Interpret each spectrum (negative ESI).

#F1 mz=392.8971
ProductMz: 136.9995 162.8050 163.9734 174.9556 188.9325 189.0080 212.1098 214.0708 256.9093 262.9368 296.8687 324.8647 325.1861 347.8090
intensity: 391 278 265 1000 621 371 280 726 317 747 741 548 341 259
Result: Reads as inorganic or metal-containing ion. (p = 0.65). Elutes at 177 s. Energy setting: 25.

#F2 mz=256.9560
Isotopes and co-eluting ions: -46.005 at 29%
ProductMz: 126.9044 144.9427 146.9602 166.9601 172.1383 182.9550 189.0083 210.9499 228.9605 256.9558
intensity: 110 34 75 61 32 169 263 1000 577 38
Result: Reads as inorganic or metal-containing ion. (p = 0.80). Elutes at 189 s. Energy setting: 25.

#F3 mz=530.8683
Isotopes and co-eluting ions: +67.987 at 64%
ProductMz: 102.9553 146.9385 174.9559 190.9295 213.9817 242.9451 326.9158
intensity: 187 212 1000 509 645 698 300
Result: Reads as inorganic or metal-containing ion. (p = 0.80). Elutes at 189 s. Energy setting: 25.

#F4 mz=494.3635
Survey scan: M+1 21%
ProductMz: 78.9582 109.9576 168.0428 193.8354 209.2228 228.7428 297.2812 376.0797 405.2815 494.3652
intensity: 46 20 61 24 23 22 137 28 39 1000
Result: Ion formula probably C25H53NO6P-. Another ion of the same compound would help confirm this. Elutes at 193 s. Energy setting: 25.

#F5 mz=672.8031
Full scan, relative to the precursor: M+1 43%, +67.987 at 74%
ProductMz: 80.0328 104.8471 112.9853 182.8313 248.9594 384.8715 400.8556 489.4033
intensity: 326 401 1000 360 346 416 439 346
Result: Reads as inorganic or metal-containing ion. (p = 0.65). Elutes at 193 s. Energy setting: 25.

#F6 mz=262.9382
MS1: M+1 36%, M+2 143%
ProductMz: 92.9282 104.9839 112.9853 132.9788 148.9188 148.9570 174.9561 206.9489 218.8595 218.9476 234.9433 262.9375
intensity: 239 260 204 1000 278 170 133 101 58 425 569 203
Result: Reads as inorganic or metal-containing ion. (p = 0.80). Elutes at 178 s. Energy setting: 25.

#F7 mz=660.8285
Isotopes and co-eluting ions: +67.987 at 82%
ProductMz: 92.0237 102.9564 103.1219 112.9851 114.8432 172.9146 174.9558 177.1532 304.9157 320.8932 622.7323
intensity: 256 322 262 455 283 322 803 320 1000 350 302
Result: Reads as inorganic or metal-containing ion. (p = 0.65). Elutes at 191 s. Energy setting: 25.

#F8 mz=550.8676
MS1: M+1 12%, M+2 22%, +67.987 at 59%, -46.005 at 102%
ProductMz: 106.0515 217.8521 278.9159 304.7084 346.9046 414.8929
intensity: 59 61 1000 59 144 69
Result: Reads as inorganic or metal-containing ion. (p = 0.80). Elutes at 192 s. Energy setting: 25.

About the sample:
Organism or sample type: Homo sapiens
Mass spectrometer: ABI Sciex 6600 TripleTOF
Run details: strain: PLC/PRF/5 (PLC) hepatocellular carcinoma cell line; genotype: circLARP2 knockout; material: Cultured cells; chromatography: HILIC; ACQUITY UPLC BEH Amide (100 x 2.1mm,1.7um)
Data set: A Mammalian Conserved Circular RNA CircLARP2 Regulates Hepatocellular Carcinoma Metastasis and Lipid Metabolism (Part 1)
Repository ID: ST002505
